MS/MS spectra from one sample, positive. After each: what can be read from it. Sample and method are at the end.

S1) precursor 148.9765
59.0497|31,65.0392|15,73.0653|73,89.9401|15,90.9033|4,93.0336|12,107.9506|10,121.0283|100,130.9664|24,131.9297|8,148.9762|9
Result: Precursor loses H2O to 130.9664. It comes off at 28 s.

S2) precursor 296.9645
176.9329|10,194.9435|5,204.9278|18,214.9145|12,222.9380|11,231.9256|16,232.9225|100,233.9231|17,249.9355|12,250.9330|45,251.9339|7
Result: Reads as inorganic or metal-containing ion. It comes off at 65 s.

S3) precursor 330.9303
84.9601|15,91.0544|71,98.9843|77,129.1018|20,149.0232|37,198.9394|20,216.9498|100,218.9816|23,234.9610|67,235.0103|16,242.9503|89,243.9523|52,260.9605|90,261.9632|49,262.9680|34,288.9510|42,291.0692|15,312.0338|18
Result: Reads as inorganic or metal-containing ion. It comes off at 68 s.

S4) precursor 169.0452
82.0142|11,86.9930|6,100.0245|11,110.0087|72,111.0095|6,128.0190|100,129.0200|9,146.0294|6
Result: Probably not a sample metabolite as such: magnesium adduct ion, MgC5H9N2O3+. It comes off at 70 s.

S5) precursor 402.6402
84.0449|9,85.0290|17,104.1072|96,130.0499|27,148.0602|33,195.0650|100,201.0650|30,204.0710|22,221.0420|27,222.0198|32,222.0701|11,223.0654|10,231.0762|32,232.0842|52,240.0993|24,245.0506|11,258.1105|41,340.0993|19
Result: Small ions: 130.0499 C5H8NO3+, 104.1072 C5H14NO+, 85.0290 C4H5O2+, 84.0449 C4H6NO+. It comes off at 85 s.

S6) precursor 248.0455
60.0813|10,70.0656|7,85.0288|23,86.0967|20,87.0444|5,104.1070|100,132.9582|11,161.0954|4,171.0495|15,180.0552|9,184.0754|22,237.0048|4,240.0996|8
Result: Small ions: 85.0288 C4H5O2+, 70.0656 C4H8N+, 60.0813 C3H10N+. It comes off at 93 s.

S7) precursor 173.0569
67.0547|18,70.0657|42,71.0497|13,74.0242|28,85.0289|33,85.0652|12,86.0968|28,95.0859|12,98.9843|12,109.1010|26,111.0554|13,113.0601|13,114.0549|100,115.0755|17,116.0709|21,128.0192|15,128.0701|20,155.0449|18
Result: Small ions: 155.0449 C6H7N2O3+, 114.0549 C5H8NO2+, 111.0554 C5H7N2O+, 85.0289 C4H5O2+, 74.0242 C2H4NO2+, 71.0497 C4H7O+, 70.0657 C4H8N+, 67.0547 C5H7+. It comes off at 99 s.

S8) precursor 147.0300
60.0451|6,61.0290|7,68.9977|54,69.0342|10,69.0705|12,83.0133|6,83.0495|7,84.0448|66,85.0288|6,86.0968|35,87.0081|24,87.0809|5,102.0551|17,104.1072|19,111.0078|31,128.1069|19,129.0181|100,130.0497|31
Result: Small ions: 87.0081 C3H3O3+, 85.0288 C4H5O2+, 84.0448 C4H6NO+, 83.0133 C4H3O2+, 61.0290 C2H5O2+. It comes off at 127 s.

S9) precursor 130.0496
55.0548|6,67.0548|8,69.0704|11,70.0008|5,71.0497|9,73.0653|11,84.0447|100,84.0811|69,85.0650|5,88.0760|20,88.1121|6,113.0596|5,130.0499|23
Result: Precursor loses CH2O2 to 84.0447. Fragment formulas: 84.0447 C4H6NO+, 71.0497 C4H7O+. The ion is C5H8NO3+. It comes off at 138 s.

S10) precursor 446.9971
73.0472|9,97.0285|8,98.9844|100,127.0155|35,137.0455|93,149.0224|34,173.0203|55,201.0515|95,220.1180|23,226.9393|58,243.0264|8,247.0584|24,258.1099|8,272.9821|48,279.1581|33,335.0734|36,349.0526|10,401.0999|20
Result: Reads as inorganic or metal-containing ion. This scan alone may not settle the call. It comes off at 151 s.

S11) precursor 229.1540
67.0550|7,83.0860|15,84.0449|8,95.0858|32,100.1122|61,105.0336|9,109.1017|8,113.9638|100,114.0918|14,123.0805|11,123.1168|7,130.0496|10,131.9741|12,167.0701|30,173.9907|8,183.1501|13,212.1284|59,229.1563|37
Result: Precursor loses NH3 to 212.1284, CH2O2 to 183.1501, C5H7NO3 to 100.1122. Fragments: 212.1284 C11H18NO3+, 100.1122 C6H14N+. Likely formula C11H20N2O3 ([M+H]+, ion C11H21N2O3+). Class: Carboxylic acids and derivatives. It comes off at 222 s.
Chance of each structure for C11H20N2O3 [M+H]+: 0.39 2-amino-5-(cyclohexylamino)-5-oxopentanoic acid, NC(CCC(=O)NC1CCCCC1)C(=O)O | 0.04 C=CCCCCNC(=O)CCC(N)C(=O)O (in silico) | 0.57 not listed

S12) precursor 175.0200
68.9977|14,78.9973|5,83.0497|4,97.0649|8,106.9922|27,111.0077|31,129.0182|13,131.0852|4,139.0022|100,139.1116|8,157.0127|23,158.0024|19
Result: Unknown. It comes off at 232 s.

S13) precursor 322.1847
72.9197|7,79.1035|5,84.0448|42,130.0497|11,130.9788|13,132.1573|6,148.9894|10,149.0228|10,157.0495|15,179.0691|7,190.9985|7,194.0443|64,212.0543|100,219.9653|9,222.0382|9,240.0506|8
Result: Small ions: 130.0497 C5H8NO3+, 84.0448 C4H6NO+. It comes off at 239 s.

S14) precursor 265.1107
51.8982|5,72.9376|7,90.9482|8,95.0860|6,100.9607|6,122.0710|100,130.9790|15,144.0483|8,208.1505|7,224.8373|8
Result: Main product ions: 144.0483 C6H10NOS+, 122.0710 C6H8N3+, 95.0860 C7H11+. Ion formula probably C12H17N4OS+. It comes off at 240 s.

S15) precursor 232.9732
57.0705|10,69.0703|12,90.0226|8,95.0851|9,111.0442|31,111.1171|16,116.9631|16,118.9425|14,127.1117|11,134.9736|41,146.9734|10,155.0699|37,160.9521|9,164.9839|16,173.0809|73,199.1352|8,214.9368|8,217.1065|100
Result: Unknown. It comes off at 242 s.

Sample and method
Organisms in the study include: Bacteria, Fungi
Instrument: Q Exactive Plus
Sample: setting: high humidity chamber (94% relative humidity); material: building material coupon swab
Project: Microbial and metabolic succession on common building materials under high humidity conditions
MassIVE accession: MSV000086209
